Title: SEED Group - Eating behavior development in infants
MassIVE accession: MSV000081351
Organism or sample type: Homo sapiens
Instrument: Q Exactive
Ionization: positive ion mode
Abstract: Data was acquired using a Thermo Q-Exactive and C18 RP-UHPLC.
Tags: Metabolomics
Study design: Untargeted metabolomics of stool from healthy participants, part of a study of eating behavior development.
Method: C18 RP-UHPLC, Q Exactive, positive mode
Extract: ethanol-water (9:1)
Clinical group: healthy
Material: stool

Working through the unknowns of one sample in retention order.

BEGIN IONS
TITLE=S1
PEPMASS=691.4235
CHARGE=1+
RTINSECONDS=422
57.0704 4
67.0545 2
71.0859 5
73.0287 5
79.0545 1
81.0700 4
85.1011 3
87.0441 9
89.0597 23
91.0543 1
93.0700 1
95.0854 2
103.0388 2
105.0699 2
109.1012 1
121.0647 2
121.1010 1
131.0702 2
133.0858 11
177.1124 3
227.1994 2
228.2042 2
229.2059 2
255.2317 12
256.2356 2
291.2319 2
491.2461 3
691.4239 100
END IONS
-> Ion C33H64NaO13+, likely [M+Na]+ of C33H64O13; structure open. Likely class: Carboxylic acids and derivatives. Another ion of the same compound would help confirm this.
Peak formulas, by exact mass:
  691.4239 = C33H64NaO13+ precursor
  491.2461 = C21H40NaO11+
  291.2319 = C19H31O2+
  255.2317 = C16H31O2+
  177.1124 = C8H17O4+
  131.0702 = C6H11O3+
  121.1010 = C9H13+
  121.0647 = C8H9O+
  109.1012 = C8H13+
  105.0699 = C8H9+
  103.0388 = C4H7O3+
  95.0854 = C7H11+
  93.0700 = C7H9+
  91.0543 = C7H7+
  89.0597 = C4H9O2+
  87.0441 = C4H7O2+
  85.1011 = C6H13+
  81.0700 = C6H9+
  79.0545 = C6H7+
  73.0287 = C3H5O2+
  71.0859 = C5H11+
  67.0545 = C5H7+
  57.0704 = C4H9+

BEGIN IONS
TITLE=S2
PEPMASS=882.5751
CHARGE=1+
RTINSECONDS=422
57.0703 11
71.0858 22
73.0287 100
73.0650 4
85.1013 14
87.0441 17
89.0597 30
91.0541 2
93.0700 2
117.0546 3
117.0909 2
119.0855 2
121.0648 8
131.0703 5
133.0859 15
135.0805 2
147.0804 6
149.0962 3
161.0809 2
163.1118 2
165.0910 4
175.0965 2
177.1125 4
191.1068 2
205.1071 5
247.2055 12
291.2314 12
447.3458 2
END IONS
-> Low-mass fragments fit 121.0648 C8H9O+, 89.0597 C4H9O2+, 87.0441 C4H7O2+, 85.1013 C6H13+, 73.0287 C3H5O2+, 71.0858 C5H11+, 57.0703 C4H9+. Commonly read as 89.0597 (polyethylene glycol unit), though other structures fit.

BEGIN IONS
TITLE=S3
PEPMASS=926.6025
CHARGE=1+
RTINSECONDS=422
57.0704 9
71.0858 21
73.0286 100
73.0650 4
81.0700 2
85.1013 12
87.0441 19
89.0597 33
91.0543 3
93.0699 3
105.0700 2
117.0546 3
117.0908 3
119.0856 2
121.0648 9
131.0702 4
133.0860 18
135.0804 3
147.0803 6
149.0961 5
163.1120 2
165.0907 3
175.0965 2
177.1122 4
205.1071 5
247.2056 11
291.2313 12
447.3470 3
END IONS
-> Low-mass fragments fit 121.0648 C8H9O+, 89.0597 C4H9O2+, 87.0441 C4H7O2+, 85.1013 C6H13+, 73.0286 C3H5O2+, 71.0858 C5H11+, 57.0704 C4H9+. Commonly read as 89.0597 (polyethylene glycol unit), though other structures fit.

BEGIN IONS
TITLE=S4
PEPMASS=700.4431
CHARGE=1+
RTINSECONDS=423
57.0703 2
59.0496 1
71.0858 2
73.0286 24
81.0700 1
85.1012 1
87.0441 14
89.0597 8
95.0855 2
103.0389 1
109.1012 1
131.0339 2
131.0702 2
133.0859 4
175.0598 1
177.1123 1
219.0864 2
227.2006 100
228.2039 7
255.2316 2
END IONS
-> Low-mass fragments fit 89.0597 C4H9O2+, 87.0441 C4H7O2+, 73.0286 C3H5O2+. Candidate ion formulas, none certain: C40H62NO9+ (94% of fragment height).

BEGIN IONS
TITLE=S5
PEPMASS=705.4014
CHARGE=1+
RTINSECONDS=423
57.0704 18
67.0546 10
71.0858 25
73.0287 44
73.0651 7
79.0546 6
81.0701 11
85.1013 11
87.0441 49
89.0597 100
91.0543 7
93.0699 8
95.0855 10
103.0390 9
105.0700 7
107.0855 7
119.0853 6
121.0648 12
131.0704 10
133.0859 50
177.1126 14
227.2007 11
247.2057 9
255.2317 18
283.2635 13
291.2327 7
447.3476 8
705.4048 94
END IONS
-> Low-mass fragments fit 131.0704 C6H11O3+, 121.0648 C8H9O+, 119.0853 C9H11+, 107.0855 C8H11+, 105.0700 C8H9+, 103.0390 C4H7O3+, 95.0855 C7H11+, 93.0699 C7H9+, 91.0543 C7H7+, 89.0597 C4H9O2+, 87.0441 C4H7O2+, 85.1013 C6H13+, 81.0701 C6H9+, 79.0546 C6H7+, 73.0651 C4H9O+, 73.0287 C3H5O2+, 71.0858 C5H11+, 67.0546 C5H7+, 57.0704 C4H9+. Commonly read as 89.0597 (polyethylene glycol unit), though other structures fit. Candidate ion formulas, none certain: C30H61N2O16+ (100% of fragment height); C42H57O9+ (100% of fragment height).

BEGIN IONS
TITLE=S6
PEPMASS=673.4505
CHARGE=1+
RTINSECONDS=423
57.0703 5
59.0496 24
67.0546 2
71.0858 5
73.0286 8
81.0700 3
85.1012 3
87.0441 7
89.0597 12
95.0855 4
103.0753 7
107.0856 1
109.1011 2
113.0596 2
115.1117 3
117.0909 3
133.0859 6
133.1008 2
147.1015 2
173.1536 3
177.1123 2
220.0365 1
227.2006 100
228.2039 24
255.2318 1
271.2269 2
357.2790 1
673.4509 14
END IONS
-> Tentative composition C34H66NaO11+. Another ion of the same compound would help confirm this.
Peak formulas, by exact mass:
  673.4509 = C34H66NaO11+ precursor
  227.2006 = C14H27O2+
  103.0753 = C5H11O2+
  89.0597 = C4H9O2+
  87.0441 = C4H7O2+
  73.0286 = C3H5O2+
  71.0858 = C5H11+
  59.0496 = C3H7O+
  57.0703 = C4H9+

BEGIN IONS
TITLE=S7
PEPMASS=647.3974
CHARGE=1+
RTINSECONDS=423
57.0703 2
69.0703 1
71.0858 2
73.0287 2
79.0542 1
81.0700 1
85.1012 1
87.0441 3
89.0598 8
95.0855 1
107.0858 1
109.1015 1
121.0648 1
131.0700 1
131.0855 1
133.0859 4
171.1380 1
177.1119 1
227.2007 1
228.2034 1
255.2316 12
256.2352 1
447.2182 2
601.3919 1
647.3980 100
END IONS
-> Ion C31H60NaO12+, likely [M+Na]+ of C31H60O12; structure open. Another ion of the same compound would help confirm this.
Peak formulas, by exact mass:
  647.3980 = C31H60NaO12+ precursor
  601.3919 = C30H58NaO10+
  255.2316 = C16H31O2+
  227.2007 = C14H27O2+
  177.1119 = C8H17O4+
  171.1380 = C10H19O2+
  131.0855 = C10H11+
  131.0700 = C6H11O3+
  121.0648 = C8H9O+
  109.1015 = C8H13+
  107.0858 = C8H11+
  95.0855 = C7H11+
  89.0598 = C4H9O2+
  87.0441 = C4H7O2+
  85.1012 = C6H13+
  81.0700 = C6H9+
  79.0542 = C6H7+
  73.0287 = C3H5O2+
  71.0858 = C5H11+
  69.0703 = C5H9+
  57.0703 = C4H9+

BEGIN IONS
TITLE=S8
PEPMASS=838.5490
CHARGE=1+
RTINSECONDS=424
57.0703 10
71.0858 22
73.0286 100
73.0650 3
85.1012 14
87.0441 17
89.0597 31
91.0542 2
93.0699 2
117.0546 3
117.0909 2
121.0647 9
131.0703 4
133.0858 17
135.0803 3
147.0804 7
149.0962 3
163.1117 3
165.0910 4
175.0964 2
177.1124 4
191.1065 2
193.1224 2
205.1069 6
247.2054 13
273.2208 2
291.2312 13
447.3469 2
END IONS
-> Tentative composition C42H80NO15+.
Peak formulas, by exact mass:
  291.2312 = C19H31O2+
  247.2054 = C17H27O+
  205.1069 = C9H17O5+
  165.0910 = C10H13O2+
  147.0804 = C10H11O+
  131.0703 = C6H11O3+
  121.0647 = C8H9O+
  89.0597 = C4H9O2+
  87.0441 = C4H7O2+
  85.1012 = C6H13+
  73.0286 = C3H5O2+
  71.0858 = C5H11+
  57.0703 = C4H9+

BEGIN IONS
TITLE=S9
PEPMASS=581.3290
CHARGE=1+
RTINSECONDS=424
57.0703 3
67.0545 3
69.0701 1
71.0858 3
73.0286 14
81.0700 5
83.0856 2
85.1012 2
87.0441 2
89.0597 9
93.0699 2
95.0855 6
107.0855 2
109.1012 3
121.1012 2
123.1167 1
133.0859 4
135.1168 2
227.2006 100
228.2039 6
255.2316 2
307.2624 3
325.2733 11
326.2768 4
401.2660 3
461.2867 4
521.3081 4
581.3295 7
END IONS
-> Ion C29H50NaO10+, likely [M+Na]+ of C29H50O10; structure open. Another ion of the same compound would help confirm this.
Peak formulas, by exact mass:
  581.3295 = C29H50NaO10+ precursor
  521.3081 = C27H46NaO8+
  325.2733 = C20H37O3+
  227.2006 = C14H27O2+
  95.0855 = C7H11+
  89.0597 = C4H9O2+
  81.0700 = C6H9+
  73.0286 = C3H5O2+

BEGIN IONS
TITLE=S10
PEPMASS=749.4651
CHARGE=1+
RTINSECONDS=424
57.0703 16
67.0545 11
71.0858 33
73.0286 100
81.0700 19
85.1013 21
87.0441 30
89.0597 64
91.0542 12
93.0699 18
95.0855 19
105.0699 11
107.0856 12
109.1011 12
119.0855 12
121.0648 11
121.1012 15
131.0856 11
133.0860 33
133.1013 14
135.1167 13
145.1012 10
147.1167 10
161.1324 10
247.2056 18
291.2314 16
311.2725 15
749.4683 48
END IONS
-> Ion C36H70NaO14+, likely [M+Na]+ of C36H70O14; structure open. Another ion of the same compound would help confirm this.
Peak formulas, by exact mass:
  749.4683 = C36H70NaO14+ precursor
  311.2725 = C23H35+
  291.2314 = C19H31O2+
  247.2056 = C17H27O+
  161.1324 = C12H17+
  147.1167 = C11H15+
  145.1012 = C11H13+
  135.1167 = C10H15+
  131.0856 = C10H11+
  121.1012 = C9H13+
  121.0648 = C8H9O+
  119.0855 = C9H11+
  109.1011 = C8H13+
  107.0856 = C8H11+
  105.0699 = C8H9+
  95.0855 = C7H11+
  93.0699 = C7H9+
  91.0542 = C7H7+
  89.0597 = C4H9O2+
  87.0441 = C4H7O2+
  85.1013 = C6H13+
  81.0700 = C6H9+
  73.0286 = C3H5O2+
  71.0858 = C5H11+
  67.0545 = C5H7+
  57.0703 = C4H9+

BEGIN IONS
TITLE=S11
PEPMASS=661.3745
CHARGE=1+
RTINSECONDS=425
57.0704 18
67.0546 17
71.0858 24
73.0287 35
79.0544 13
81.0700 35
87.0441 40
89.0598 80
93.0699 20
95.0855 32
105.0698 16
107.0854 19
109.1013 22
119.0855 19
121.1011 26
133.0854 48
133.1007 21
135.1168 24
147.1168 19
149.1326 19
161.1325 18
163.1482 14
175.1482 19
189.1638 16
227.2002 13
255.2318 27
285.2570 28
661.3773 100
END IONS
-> Low-mass fragments fit 163.1482 C12H19+, 161.1325 C12H17+, 149.1326 C11H17+, 147.1168 C11H15+, 135.1168 C10H15+, 121.1011 C9H13+, 119.0855 C9H11+, 109.1013 C8H13+, 107.0854 C8H11+, 105.0698 C8H9+, 95.0855 C7H11+, 93.0699 C7H9+, 89.0598 C4H9O2+, 87.0441 C4H7O2+, 81.0700 C6H9+, 79.0544 C6H7+, 73.0287 C3H5O2+, 71.0858 C5H11+, 67.0546 C5H7+, 57.0704 C4H9+. Commonly read as 89.0598 (polyethylene glycol unit), though other structures fit. Candidate ion formulas, none certain: C40H53O8+ (100% of fragment height).

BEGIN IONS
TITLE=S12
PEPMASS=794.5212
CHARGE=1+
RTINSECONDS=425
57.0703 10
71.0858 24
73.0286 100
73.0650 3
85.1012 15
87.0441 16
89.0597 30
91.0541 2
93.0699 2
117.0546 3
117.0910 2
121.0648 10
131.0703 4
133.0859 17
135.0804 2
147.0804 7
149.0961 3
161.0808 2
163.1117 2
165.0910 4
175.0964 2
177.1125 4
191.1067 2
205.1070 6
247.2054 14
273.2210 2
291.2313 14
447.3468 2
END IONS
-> Low-mass fragments fit 121.0648 C8H9O+, 89.0597 C4H9O2+, 87.0441 C4H7O2+, 85.1012 C6H13+, 73.0286 C3H5O2+, 71.0858 C5H11+, 57.0703 C4H9+. Commonly read as 89.0597 (polyethylene glycol unit), though other structures fit.

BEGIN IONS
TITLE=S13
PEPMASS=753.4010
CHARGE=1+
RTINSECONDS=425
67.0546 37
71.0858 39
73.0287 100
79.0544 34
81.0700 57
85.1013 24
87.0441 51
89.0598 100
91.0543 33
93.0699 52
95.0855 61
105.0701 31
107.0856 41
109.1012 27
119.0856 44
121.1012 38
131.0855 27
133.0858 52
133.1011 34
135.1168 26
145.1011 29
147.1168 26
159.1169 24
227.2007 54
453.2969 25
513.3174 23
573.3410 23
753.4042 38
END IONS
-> Low-mass fragments fit 159.1169 C12H15+, 147.1168 C11H15+, 145.1011 C11H13+, 135.1168 C10H15+, 131.0855 C10H11+, 121.1012 C9H13+, 119.0856 C9H11+, 109.1012 C8H13+, 107.0856 C8H11+, 105.0701 C8H9+, 95.0855 C7H11+, 93.0699 C7H9+, 91.0543 C7H7+, 89.0598 C4H9O2+, 87.0441 C4H7O2+, 85.1013 C6H13+, 81.0700 C6H9+, 79.0544 C6H7+, 73.0287 C3H5O2+, 71.0858 C5H11+, 67.0546 C5H7+. Commonly read as 91.0543 (benzyl or tropylium), 89.0598 (polyethylene glycol unit), though other structures fit. Candidate ion formulas, none certain: C34H61N2O16+ (100% of fragment height).

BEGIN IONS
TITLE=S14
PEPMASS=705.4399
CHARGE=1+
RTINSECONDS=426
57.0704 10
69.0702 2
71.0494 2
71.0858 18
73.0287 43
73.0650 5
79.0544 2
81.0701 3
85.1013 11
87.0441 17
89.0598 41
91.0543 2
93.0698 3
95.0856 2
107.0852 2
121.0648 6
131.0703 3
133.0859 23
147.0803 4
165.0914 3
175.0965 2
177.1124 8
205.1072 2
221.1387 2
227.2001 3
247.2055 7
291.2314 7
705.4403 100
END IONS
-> Tentative composition C34H66NaO13+.
Peak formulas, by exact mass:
  705.4403 = C34H66NaO13+ precursor
  291.2314 = C19H31O2+
  247.2055 = C17H27O+
  227.2001 = C14H27O2+
  221.1387 = C10H21O5+
  205.1072 = C9H17O5+
  177.1124 = C8H17O4+
  175.0965 = C8H15O4+
  165.0914 = C10H13O2+
  147.0803 = C10H11O+
  131.0703 = C6H11O3+
  121.0648 = C8H9O+
  107.0852 = C8H11+
  95.0856 = C7H11+
  93.0698 = C7H9+
  91.0543 = C7H7+
  89.0598 = C4H9O2+
  87.0441 = C4H7O2+
  85.1013 = C6H13+
  81.0701 = C6H9+
  79.0544 = C6H7+
  73.0650 = C4H9O+
  73.0287 = C3H5O2+
  71.0858 = C5H11+
  71.0494 = C4H7O+
  69.0702 = C5H9+
  57.0704 = C4H9+
Ranked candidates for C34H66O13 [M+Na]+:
  9% CCCCCCCCCCCCCC(=O)OCCOCCOCCOCCOCCOCCOCCOCCOCCOCC(=O)O (in silico)
  5% CCCCCCCCCCCC(=O)OCCOCCOCCOCCOCCOCCOCCOCCOCCOCCOC(C)=O
  3% CCCCCCCCCC(=O)OCCOCCOCCOCCOCCOCCOCCOCCOCCOCCOC(=O)CCC
  83% none of these

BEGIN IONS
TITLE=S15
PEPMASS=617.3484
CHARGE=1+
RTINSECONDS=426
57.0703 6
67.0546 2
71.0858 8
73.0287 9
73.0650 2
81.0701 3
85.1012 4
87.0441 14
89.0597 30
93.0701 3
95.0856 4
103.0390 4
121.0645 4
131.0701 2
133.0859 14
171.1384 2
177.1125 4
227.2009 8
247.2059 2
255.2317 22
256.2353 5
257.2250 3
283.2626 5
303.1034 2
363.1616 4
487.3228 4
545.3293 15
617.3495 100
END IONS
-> Low-mass fragments fit 171.1384 C10H19O2+, 131.0701 C6H11O3+, 121.0645 C8H9O+, 103.0390 C4H7O3+, 95.0856 C7H11+, 93.0701 C7H9+, 89.0597 C4H9O2+, 87.0441 C4H7O2+, 85.1012 C6H13+, 81.0701 C6H9+, 73.0650 C4H9O+, 73.0287 C3H5O2+, 71.0858 C5H11+, 67.0546 C5H7+, 57.0703 C4H9+. Commonly read as 89.0597 (polyethylene glycol unit), though other structures fit. Candidate ion formulas, none certain: C26H53N2O14+ (96% of fragment height).

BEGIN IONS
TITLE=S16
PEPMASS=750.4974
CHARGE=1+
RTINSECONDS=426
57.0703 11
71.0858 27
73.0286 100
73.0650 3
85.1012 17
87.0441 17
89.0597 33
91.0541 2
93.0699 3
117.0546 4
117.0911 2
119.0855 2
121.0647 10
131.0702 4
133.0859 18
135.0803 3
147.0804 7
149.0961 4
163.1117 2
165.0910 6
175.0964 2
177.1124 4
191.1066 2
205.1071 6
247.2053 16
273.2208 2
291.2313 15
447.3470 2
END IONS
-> Ion C38H72NO13+, likely [M+NH4]+ of C38H68O13; structure open. Likely class: Phenol ethers.
Peak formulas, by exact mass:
  291.2313 = C19H31O2+
  247.2053 = C17H27O+
  205.1071 = C9H17O5+
  177.1124 = C8H17O4+
  165.0910 = C10H13O2+
  147.0804 = C10H11O+
  131.0702 = C6H11O3+
  121.0647 = C8H9O+
  89.0597 = C4H9O2+
  87.0441 = C4H7O2+
  85.1012 = C6H13+
  73.0286 = C3H5O2+
  71.0858 = C5H11+
  57.0703 = C4H9+
Ranked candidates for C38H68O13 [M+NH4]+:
  13% CCCCCCCCCc1ccc(OCCOCCOCCOCCOCCOCCOCCOCCOCCOCCOCCC(=O)O)cc1
  10% CCCCCCCCCc1ccc(OCCOCCOCCOCCOCCOCCOCCOCCOCCOCCOCC(=O)OC)cc1
  10% CCCCCCCCCc1ccc(OCCOCCOCCOCCOCCOCCOCCOCCOCCOCCOCCOC=O)cc1 (in silico)
  67% none of these

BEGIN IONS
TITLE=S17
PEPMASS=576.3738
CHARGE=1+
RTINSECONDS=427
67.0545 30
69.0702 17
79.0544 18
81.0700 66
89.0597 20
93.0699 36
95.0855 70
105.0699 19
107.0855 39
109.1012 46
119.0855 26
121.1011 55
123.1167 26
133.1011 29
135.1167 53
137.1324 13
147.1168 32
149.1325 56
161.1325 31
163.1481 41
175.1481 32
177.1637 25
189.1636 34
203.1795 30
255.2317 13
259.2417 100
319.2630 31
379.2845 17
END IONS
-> Ion C29H54NO10+, likely [M+NH4]+ of C29H50O10; structure open.
Peak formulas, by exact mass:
  379.2845 = C23H39O4+
  319.2630 = C21H35O2+
  259.2417 = C19H31+
  255.2317 = C16H31O2+
  203.1795 = C15H23+
  189.1636 = C14H21+
  177.1637 = C13H21+
  175.1481 = C13H19+
  163.1481 = C12H19+
  161.1325 = C12H17+
  149.1325 = C11H17+
  147.1168 = C11H15+
  137.1324 = C10H17+
  135.1167 = C10H15+
  123.1167 = C9H15+
  121.1011 = C9H13+
  119.0855 = C9H11+
  109.1012 = C8H13+
  107.0855 = C8H11+
  105.0699 = C8H9+
  95.0855 = C7H11+
  93.0699 = C7H9+
  89.0597 = C4H9O2+
  81.0700 = C6H9+
  79.0544 = C6H7+
  69.0702 = C5H9+
  67.0545 = C5H7+

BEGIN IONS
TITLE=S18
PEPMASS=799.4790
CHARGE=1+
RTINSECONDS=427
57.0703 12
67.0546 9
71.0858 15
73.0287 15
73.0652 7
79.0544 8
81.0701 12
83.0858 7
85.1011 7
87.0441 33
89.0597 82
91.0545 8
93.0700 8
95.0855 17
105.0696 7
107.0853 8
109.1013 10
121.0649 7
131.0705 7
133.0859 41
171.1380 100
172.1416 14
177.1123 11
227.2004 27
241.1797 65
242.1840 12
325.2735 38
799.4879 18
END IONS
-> Tentative composition C40H72NaO14+. Another ion of the same compound would help confirm this.
Peak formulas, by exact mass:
  799.4879 = C40H72NaO14+ precursor
  325.2735 = C20H37O3+
  241.1797 = C14H25O3+
  227.2004 = C14H27O2+
  177.1123 = C8H17O4+
  171.1380 = C10H19O2+
  131.0705 = C6H11O3+
  121.0649 = C8H9O+
  109.1013 = C8H13+
  107.0853 = C8H11+
  105.0696 = C8H9+
  95.0855 = C7H11+
  93.0700 = C7H9+
  91.0545 = C7H7+
  89.0597 = C4H9O2+
  87.0441 = C4H7O2+
  85.1011 = C6H13+
  83.0858 = C6H11+
  81.0701 = C6H9+
  79.0544 = C6H7+
  73.0652 = C4H9O+
  73.0287 = C3H5O2+
  71.0858 = C5H11+
  67.0546 = C5H7+
  57.0703 = C4H9+

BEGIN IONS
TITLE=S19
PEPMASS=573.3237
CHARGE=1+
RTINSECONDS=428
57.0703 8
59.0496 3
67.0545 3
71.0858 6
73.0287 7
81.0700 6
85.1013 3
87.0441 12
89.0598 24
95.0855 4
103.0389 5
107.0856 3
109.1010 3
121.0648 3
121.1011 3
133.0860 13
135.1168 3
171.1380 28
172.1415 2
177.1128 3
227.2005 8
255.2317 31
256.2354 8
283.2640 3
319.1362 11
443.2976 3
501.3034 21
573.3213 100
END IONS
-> Low-mass fragments fit 171.1380 C10H19O2+, 135.1168 C10H15+, 121.1011 C9H13+, 121.0648 C8H9O+, 109.1010 C8H13+, 107.0856 C8H11+, 103.0389 C4H7O3+, 95.0855 C7H11+, 89.0598 C4H9O2+, 87.0441 C4H7O2+, 85.1013 C6H13+, 81.0700 C6H9+, 73.0287 C3H5O2+, 71.0858 C5H11+, 67.0545 C5H7+, 59.0496 C3H7O+, 57.0703 C4H9+. Commonly read as 89.0598 (polyethylene glycol unit), though other structures fit. Candidate ion formulas, none certain: C27H50NaO11+ (95% of fragment height).
